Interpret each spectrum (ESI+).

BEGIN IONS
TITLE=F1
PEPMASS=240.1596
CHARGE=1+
240.1593 100 C13H22NO3+ (precursor)
223.1071 1
222.1486 4 C13H20NO2+ loss of H2O
222.1118 1
222.0758 5
216.9670 1
204.1032 1
195.1134 1
194.1539 1 C12H20NO+ loss of CH2O2
194.1175 2 C11H16NO2+ loss of C2H6O
194.0811 2
182.1180 1 C10H16NO2+ loss of C3H6O
181.1458 1
181.0975 1
180.1375 1 C11H18NO+ loss of C2H4O2
180.1014 3 C10H14NO2+ loss of C3H8O
180.0649 1
178.0859 1 C10H12NO2+ loss of C3H10O
176.0700 1
164.0787 2
151.0750 1 C9H11O2+ loss of C4H11NO
150.0914 1 C9H12NO+ loss of C4H10O2
140.1072 1 C8H14NO+ loss of C5H8O2
138.0915 1 C8H12NO+ loss of C5H10O2
121.0882 2 C8H11N+•
111.0804 1 C7H11O+ loss of C6H11NO2
84.0809 1 C5H10N+ loss of C8H12O3
82.0652 1 C5H8N+ loss of C8H14O3
END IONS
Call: Ion formula C13H22NO3+; adduct and structure open. A better scan would help confirm this. RT = 1.1 min

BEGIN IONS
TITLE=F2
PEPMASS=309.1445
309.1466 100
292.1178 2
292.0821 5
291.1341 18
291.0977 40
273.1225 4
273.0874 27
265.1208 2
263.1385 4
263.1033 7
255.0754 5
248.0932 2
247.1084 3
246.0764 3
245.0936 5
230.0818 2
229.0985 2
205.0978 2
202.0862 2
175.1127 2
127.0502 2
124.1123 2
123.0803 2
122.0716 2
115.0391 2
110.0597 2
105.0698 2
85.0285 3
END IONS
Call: Tentative composition C15H21N2O5+. RT = 1.5 min

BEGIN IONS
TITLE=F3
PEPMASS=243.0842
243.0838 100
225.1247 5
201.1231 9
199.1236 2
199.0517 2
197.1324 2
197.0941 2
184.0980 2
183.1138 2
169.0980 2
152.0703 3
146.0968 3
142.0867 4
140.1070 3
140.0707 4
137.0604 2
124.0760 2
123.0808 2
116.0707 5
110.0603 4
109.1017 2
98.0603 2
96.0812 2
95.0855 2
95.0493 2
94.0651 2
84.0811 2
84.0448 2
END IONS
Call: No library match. No formula scored well. Small ions: 152.0703 C8H10NO2+, 140.0707 C7H10NO2+, 124.0760 C7H10NO+, 110.0603 C6H8NO+, 98.0603 C5H8NO+, 96.0812 C6H10N+, 94.0651 C6H8N+, 84.0811 C5H10N+, 84.0448 C4H6NO+. Commonly read as 84.0811 (lysine or pipecolate immonium), 84.0448 (glutamate or glutamine fragment), though other structures fit. RT = 1.2 min

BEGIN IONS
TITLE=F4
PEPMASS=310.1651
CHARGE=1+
310.1655 100 C16H24NO5+ (precursor)
293.1146 3
292.1622 2
292.1258 3
292.0839 2
282.1057 1
265.1185 1
251.1026 1
250.1441 1 C14H20NO3+ loss of C2H4O2
248.0915 2 C13H14NO4+ loss of C3H10O
247.1083 1
213.1231 1
206.1183 2 C12H16NO2+ loss of C4H8O3
202.0863 1
176.1072 1 C11H14NO+ loss of C5H10O4
166.0859 1 C9H12NO2+ loss of C7H12O3
164.1073 1 C10H14NO+ loss of C6H10O4
162.0917 2 C10H12NO+ loss of C6H12O4
140.0707 1 C7H10NO2+ loss of C9H14O3
138.0542 1 C7H8NO2+ loss of C9H16O3
125.1155 1
124.1120 2 C8H14N+ loss of C8H10O5
124.0757 1 C7H10NO+ loss of C9H14O4
120.0809 1 C8H10N+ loss of C8H14O5
111.0442 1 C6H7O2+ loss of C10H17NO3
110.0598 1 C6H8NO+
85.0287 1 C4H5O2+
84.0808 1 C5H10N+
END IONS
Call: Tentative composition C16H24NO5+. A better scan would help confirm this. RT = 1.1 min

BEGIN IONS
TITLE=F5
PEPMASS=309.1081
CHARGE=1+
309.1083 100 C14H17N2O6+ (precursor)
292.0816 4 C14H14NO6+ loss of NH3
291.1343 21
291.0977 46 C14H15N2O5+ loss of H2O
273.1219 4
273.0876 31 C14H13N2O4+ loss of 2 H2O
265.1554 2
264.0873 2 C13H14NO5+ loss of CH3NO
263.1407 4
263.1033 8 C13H15N2O4+ loss of CH2O2
255.0766 7 C14H11N2O3+ loss of 3 H2O
247.1075 3 C13H15N2O3+ loss of CH2O3
246.0757 2 C13H12NO4+ loss of CH5NO2
245.0916 5 C13H13N2O3+ loss of CH2O2 + H2O
221.1171 2 C13H17O3+ loss of CN2O3
219.1133 4 C12H15N2O2+ loss of C2H2O4
203.1064 2 C13H15O2+ loss of CH2N2O4
203.0699 2 C12H11O3+ loss of C2H6N2O3
202.0857 2 C12H12NO2+ loss of C2H5NO4
174.0914 2 C11H12NO+ loss of C3H5NO5
162.0915 3 C10H12NO+ loss of C4H5NO5
161.0959 2 C11H13O+ loss of C3H4N2O5
140.0704 2 C7H10NO2+ loss of C7H7NO4
127.0501 3 C5H7N2O2+ loss of C9H10O4
124.1122 5 C8H14N+ loss of C6H3NO6
122.0714 4
115.0392 3 C5H7O3+ loss of C9H10N2O3
85.0285 2 C4H5O2+
END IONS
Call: Likely formula C14H16N2O6 ([M+H]+, ion C14H17N2O6+). RT = 1.5 min

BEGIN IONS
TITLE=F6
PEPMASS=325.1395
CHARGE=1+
325.1414 100 C15H21N2O6+ (precursor)
308.1158 5
307.1653 4
307.1296 24 C15H19N2O5+ loss of H2O
307.0924 19
290.1030 4 C15H16NO5+ loss of H2O + NH3
289.1183 10 C15H17N2O4+ loss of 2 H2O
289.0828 3
279.1340 7 C14H19N2O4+ loss of CH2O2
279.1016 8
265.1185 3 C13H17N2O4+ loss of C2H4O2
263.1033 5 C13H15N2O4+ loss of C2H6O2
262.1058 3
261.1239 3 C14H17N2O3+ loss of CH2O2 + H2O
235.1087 3 C12H15N2O3+ loss of C3H6O3
220.0958 3
218.1172 3 C13H16NO2+ loss of C2H5NO4
218.0820 6 C12H12NO3+ loss of C3H9NO3
215.1067 3 C14H15O2+ loss of CH6N2O4
209.1176 3 C12H17O3+ loss of C3H4N2O3
178.0868 3 C10H12NO2+ loss of C5H9NO4
177.0905 3 C11H13O2+ loss of C4H8N2O4
173.0959 3 C12H13O+ loss of C3H8N2O5
154.0498 3 C7H8NO3+ loss of C8H13NO3
138.0548 2 C7H8NO2+ loss of C8H13NO4
124.0757 3 C7H10NO+
122.0599 3 C7H8NO+
110.0601 3 C6H8NO+
END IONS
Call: Tentative composition C15H21N2O6+. RT = 1.5 min

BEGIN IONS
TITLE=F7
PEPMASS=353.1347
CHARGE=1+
353.1352 100 C16H21N2O7+ (precursor)
336.1162 6
335.1612 5
335.1250 30 C16H19N2O6+ loss of H2O
335.0862 20
318.0996 5
317.1473 3
317.1126 8 C16H17N2O5+ loss of 2 H2O
311.1252 5
309.1459 4
309.1099 3
308.1191 4
307.1301 7 C15H19N2O5+ loss of CH2O2
307.0930 9 C14H15N2O6+ loss of C2H6O
293.1134 4 C14H17N2O5+ loss of C2H4O2
291.1331 5
291.0983 4 C14H15N2O5+ loss of C2H6O2
289.1173 9
275.1040 3
272.0930 3 C15H14NO4+ loss of CH7NO3
263.1416 4
263.1009 4
248.0927 4 C13H14NO4+ loss of C3H7NO3
201.0910 5 C13H13O2+ loss of C3H8N2O5
174.0917 3 C11H12NO+ loss of C5H9NO6
136.0758 3 C8H10NO+
99.0440 5 C5H7O2+
85.0284 3 C4H5O2+
END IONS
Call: Tentative composition C16H21N2O7+. RT = 1.2 min

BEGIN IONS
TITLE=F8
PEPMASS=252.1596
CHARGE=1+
252.1598 100 C14H22NO3+ (precursor)
235.0714 1
234.1502 2
234.1128 11
234.0764 2
210.9508 1
209.0816 2
208.1328 1 C12H18NO2+ loss of C2H4O
208.0969 2 C11H14NO3+ loss of C3H8
206.1535 1 C13H20NO+ loss of CH2O2
206.1172 7 C12H16NO2+ loss of C2H6O
206.0827 1
202.0498 1
194.1182 1 C11H16NO2+ loss of C3H6O
193.0962 1
192.1387 4 C12H18NO+ loss of C2H4O2
192.1017 1 C11H14NO2+ loss of C3H8O
190.0863 2 C11H12NO2+ loss of C3H10O
178.0867 1 C10H12NO2+ loss of C4H10O
166.1228 1 C10H16NO+ loss of C4H6O2
164.1077 1 C10H14NO+ loss of C4H8O2
163.0753 3 C10H11O2+ loss of C4H11NO
162.0909 1 C10H12NO+ loss of C4H10O2
152.0707 1 C8H10NO2+ loss of C6H12O
151.0759 1 C9H11O2+ loss of C5H11NO
136.0616 1
111.0438 1 C6H7O2+ loss of C8H15NO
102.0550 12 C4H8NO2+ loss of C10H14O
END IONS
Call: Tentative composition C14H22NO3+. RT = 1.3 min

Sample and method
Source given for the study: environmental samples
MS platform: Q Exactive
Extract: solid phase extraction (PPL), methanol
Method: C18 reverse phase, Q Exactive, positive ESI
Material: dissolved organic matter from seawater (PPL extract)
Project: Lab ETNP 2017 and 2018
